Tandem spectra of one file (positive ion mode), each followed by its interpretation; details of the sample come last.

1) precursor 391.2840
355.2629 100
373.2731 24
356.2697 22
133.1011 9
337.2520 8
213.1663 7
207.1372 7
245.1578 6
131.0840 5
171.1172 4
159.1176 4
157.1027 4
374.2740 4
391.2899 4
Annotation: Precursor loses H2O to 373.2731, 2 H2O to 355.2629. Fragment formulas: 373.2731 C24H37O3+, 355.2629 C24H35O2+, 133.1011 C10H13+. [M+H-H2O]+ of C24H40O5; probably cholic acid, CC(CCC(=O)O)C1CCC2C3C(O)CC4CC(O)CCC4(C)C3CC(O)C12C or a near isomer. Class: Steroids and steroid derivatives. Observed at 4.5 min.
Candidates, with the chance of each: cholic acid, CC(CCC(=O)O)C1CCC2C3C(O)CC4CC(O)CCC4(C)C3CC(O)C12C as [M+H-H2O]+ (36%); CC(CCC(=O)O)C1CCC2C3CCC4CC(O)CCC4(C)C34OC4CC12C as [M+H]+ (4%); 3beta-Hydroxy-11-oxo-5beta-cholan-24-oic Acid, CC(CCC(=O)O)C1CCC2C3CCC4CC(O)CCC4(C)C3C(=O)CC12C as [M+H]+ (4%); CC(CCC(=O)O)C1CCC2C3C(O)CC4CC(O)CCC4(C)C3C(O)CC12C as [M+H-H2O]+ (4%); 3alpha,12alpha,15alpha-Trihydroxy-5beta-cholan-24-oic Acid, CC(CCC(=O)O)C1CC(O)C2C3CCC4CC(O)CCC4(C)C3CC(O)C12C as [M+H-H2O]+ (4%); other (48%)

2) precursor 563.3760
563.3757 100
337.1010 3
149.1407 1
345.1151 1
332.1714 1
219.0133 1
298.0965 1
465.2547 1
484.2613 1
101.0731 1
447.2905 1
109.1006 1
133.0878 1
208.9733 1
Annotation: Ion formula C27H56NaO10+; adduct and structure open. Another ion of the same compound would help confirm this. Observed at 4.6 min.

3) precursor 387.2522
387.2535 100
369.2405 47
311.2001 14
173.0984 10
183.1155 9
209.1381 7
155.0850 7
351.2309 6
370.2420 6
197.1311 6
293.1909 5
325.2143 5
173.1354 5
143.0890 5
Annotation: Precursor loses H2O to 369.2405, 2 H2O to 351.2309. Tentative composition C24H35O4+. Observed at 4.7 min.
Candidates for C24H34O4 [M+H]+, with the chance of each: 12alpha-hydroxy-3-oxochola-4,6-dien-24-oate, CC(CCC(=O)O)C1CCC2C3C=CC4=CC(=O)CCC4(C)C3CC(O)C12C (20%); other (80%)

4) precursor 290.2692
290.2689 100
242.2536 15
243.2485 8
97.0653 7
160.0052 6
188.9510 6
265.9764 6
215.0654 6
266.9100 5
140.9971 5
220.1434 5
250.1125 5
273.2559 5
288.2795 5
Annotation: Tentative composition C16H36NO3+. This scan alone may not settle the call. Observed at 4.7 min.

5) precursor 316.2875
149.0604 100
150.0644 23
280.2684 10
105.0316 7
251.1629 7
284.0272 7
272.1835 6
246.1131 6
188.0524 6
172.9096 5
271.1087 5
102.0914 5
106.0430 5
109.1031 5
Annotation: Precursor loses 2 H2O to 280.2684. Tentative composition C18H38NO3+. This scan alone may not settle the call. Observed at 4.8 min.

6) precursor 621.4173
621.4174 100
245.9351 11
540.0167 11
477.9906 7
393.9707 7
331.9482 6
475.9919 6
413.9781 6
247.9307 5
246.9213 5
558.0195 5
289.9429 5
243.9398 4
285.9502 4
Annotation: Ion formula C30H62NaO11+; adduct and structure open. Another ion of the same compound would help confirm this. Observed at 4.8 min.

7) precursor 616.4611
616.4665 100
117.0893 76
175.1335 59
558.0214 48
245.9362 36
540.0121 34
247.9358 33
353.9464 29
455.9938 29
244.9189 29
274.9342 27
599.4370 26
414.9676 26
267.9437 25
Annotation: Precursor loses NH3 to 599.4370. Ion formula C30H66NO11+; adduct and structure open. This scan alone may not settle the call. Some main peaks are unassigned, so the spectrum may be mixed. Observed at 4.8 min.

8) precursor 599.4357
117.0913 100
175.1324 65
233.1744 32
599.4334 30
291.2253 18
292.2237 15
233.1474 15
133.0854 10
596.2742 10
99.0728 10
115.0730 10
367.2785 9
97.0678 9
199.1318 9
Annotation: Main product ions: 233.1744 C12H25O4+, 199.1318 C11H19O3+, 175.1324 C9H19O3+, 133.0854 C6H13O3+, 117.0913 C6H13O2+. [M+H]+ of C30H62O11; best candidate, uncertain: PPG (10), CC(O)COC(C)COC(C)COC(C)COC(C)COC(C)COC(C)COC(C)COC(C)COC(C)CO. Class: Organooxygen compounds. Observed at 4.9 min.
Candidates for C30H62O11 [M+H]+, with the chance of each: PPG (10), CC(O)COC(C)COC(C)COC(C)COC(C)COC(C)COC(C)COC(C)COC(C)COC(C)CO (67%); CC(O)COC(C)COC(C)COC(C)COC(C)COCC(C)OCC(C)OCC(C)OCC(C)OCC(C)O (17%); other (16%)

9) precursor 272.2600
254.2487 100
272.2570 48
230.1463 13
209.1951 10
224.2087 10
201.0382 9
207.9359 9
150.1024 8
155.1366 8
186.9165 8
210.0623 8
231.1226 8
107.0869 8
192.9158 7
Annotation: Precursor loses H2O to 254.2487. Fragments: 254.2487 C16H32NO+, 107.0869 C8H11+. Tentative composition C16H34NO2+. Observed at 4.9 min.

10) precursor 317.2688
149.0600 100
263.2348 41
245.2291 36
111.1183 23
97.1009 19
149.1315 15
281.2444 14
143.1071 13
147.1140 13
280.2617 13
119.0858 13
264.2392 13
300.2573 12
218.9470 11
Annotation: Assigned ions: 245.2291 C18H29+, 111.1183 C8H15+. Tentative composition C18H37O4+. Observed at 4.9 min.

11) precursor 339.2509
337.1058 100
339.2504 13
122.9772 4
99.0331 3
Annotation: Tentative composition C18H36NaO4+. This scan alone may not settle the call. Some main peaks are unassigned, so the spectrum may be mixed. Observed at 4.9 min.

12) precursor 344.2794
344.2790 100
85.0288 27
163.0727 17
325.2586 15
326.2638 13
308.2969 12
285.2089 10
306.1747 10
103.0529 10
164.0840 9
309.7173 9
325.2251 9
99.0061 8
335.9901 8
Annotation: Precursor loses C3H9N to 285.2089. Fragment formulas: 285.2089 C16H29O4+, 103.0529 C8H7+, 85.0288 C4H5O2+. Tentative composition C19H38NO4+. Observed at 5.0 min.

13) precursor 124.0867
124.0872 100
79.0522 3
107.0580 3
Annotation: Tentative composition C6H10N3+. This scan alone may not settle the call. Observed at 5.0 min.

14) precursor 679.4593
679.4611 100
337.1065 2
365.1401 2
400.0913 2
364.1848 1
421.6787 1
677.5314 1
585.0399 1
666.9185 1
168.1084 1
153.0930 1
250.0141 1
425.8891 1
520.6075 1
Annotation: Tentative composition C33H68NaO12+. Another ion of the same compound would help confirm this. Observed at 5.1 min.

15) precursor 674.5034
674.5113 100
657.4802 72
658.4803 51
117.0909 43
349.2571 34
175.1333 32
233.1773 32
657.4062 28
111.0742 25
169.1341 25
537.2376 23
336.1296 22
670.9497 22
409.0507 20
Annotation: Precursor loses NH3 to 657.4802. Tentative composition C33H72NO12+. This scan alone may not settle the call. Observed at 5.1 min.

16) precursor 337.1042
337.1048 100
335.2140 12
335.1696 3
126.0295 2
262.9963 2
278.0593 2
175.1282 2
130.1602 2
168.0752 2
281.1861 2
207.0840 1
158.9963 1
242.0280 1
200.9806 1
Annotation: Tentative composition C20H17O5+. This scan alone may not settle the call. Observed at 5.1 min.

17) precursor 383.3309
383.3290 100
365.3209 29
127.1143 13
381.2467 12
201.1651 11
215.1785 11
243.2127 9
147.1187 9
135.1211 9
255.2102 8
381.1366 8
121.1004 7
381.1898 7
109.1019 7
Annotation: Precursor loses H2O to 365.3209. Ion formula C27H43O+; adduct and structure open. Observed at 5.3 min.

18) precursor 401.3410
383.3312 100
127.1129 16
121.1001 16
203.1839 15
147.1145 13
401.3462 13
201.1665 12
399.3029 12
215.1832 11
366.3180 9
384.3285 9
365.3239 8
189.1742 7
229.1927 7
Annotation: Precursor loses H2O to 383.3312. Peaks explained: 383.3312 C27H43O+, 201.1665 C15H21+, 127.1129 C8H15O+, 121.1001 C9H13+. Tentative composition C27H45O2+. Observed at 5.3 min.
Candidates for C27H44O2 [M+H]+, with the chance of each: alfacalcidol, C=C1C(=CC=C2CCCC3(C)C2CCC3C(C)CCCC(C)C)CC(O)CC1O (35%); cholesta-5,7-dien-3beta,25-diol, CC(CCCC(C)(C)O)C1CCC2C3=CC=C4CC(O)CCC4(C)C3CCC21C (8%); 3beta-hydroxy-5-cholesten-26-al, CC(C=O)CCCC(C)C1CCC2C3CC=C4CC(O)CCC4(C)C3CCC12C (6%); other (51%)

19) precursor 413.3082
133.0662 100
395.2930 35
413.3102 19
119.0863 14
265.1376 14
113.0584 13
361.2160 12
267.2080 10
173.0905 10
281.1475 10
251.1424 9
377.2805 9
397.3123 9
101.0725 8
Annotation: Assigned ions: 395.2930 C27H39O2+, 133.0662 C9H9O+, 119.0863 C9H11+, 113.0584 C6H9O2+. Tentative composition C27H41O3+. Observed at 5.4 min.

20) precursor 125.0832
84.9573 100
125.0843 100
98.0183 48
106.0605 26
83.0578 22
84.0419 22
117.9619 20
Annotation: Tentative composition C5H9N4+. This scan alone may not settle the call. Observed at 5.4 min.

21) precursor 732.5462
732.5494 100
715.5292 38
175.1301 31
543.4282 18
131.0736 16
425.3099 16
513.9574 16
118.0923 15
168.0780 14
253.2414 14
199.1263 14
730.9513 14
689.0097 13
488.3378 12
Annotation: Tentative composition C36H78NO13+. This scan alone may not settle the call. Observed at 5.4 min.

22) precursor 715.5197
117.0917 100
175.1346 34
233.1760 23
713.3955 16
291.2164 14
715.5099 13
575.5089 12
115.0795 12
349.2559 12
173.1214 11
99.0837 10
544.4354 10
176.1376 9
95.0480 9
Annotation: Fragment formulas: 233.1760 C12H25O4+, 175.1346 C9H19O3+, 117.0917 C6H13O2+. Likely PPG (12), CC(O)COC(C)COC(C)COC(C)COC(C)COC(C)COC(C)COC(C)COC(C)COC(C)COC(C)COC(C)CO (C36H74O13, [M+H]+). Class: Organooxygen compounds. Observed at 5.4 min.
Candidates for C36H74O13 [M+H]+, with the chance of each: PPG (12), CC(O)COC(C)COC(C)COC(C)COC(C)COC(C)COC(C)COC(C)COC(C)COC(C)COC(C)COC(C)CO (78%); other (22%)

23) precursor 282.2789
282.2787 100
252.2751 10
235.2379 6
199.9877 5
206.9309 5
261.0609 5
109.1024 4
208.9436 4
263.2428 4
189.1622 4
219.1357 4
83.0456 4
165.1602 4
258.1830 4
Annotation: Ion formula C18H36NO+; adduct and structure open. This scan alone may not settle the call. Observed at 5.4 min.

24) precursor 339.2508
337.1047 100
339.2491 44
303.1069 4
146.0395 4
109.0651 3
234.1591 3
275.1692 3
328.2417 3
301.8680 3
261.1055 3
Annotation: Tentative composition C18H36NaO4+. This scan alone may not settle the call. Some main peaks are unassigned, so the spectrum may be mixed. Observed at 5.4 min.

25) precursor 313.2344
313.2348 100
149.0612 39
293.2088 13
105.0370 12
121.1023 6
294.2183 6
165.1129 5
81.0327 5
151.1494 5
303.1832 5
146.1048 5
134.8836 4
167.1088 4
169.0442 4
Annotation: Tentative composition C18H33O4+. This scan alone may not settle the call. Observed at 5.5 min.

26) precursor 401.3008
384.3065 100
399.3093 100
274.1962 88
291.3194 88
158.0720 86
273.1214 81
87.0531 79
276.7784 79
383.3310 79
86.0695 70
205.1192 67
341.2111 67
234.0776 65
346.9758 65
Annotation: Tentative composition C21H41N2O5+. Another ion of the same compound would help confirm this. Observed at 5.5 min.

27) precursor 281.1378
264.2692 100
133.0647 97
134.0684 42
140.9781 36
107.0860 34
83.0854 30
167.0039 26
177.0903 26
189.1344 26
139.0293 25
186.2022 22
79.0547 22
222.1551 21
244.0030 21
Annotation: Tentative composition C15H21O5+. This scan alone may not settle the call. Some main peaks are unassigned, so the spectrum may be mixed. Observed at 5.5 min.

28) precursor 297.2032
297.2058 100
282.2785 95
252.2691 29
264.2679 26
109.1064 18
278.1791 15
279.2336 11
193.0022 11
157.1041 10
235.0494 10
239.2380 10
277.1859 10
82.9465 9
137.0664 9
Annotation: Ion formula C15H30NaO4+; adduct and structure open. Another ion of the same compound would help confirm this. Some main peaks are unassigned, so the spectrum may be mixed. Observed at 5.6 min.

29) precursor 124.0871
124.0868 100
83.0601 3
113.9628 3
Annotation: Tentative composition C6H10N3+. This scan alone may not settle the call. Observed at 5.6 min.

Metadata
Sample origin: Homo sapiens
Mass spectrometer: impact
Preparation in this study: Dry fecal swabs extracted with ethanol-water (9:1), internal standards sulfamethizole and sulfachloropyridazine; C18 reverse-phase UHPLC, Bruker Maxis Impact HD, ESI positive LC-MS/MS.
Clinical group: healthy
Time: day 2
Material: feces
Extract: ethanol-water (9:1)
Method: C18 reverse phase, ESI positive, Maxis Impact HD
Dataset: Malawi Legume Study
Tags: Stool, metabolomics
MassIVE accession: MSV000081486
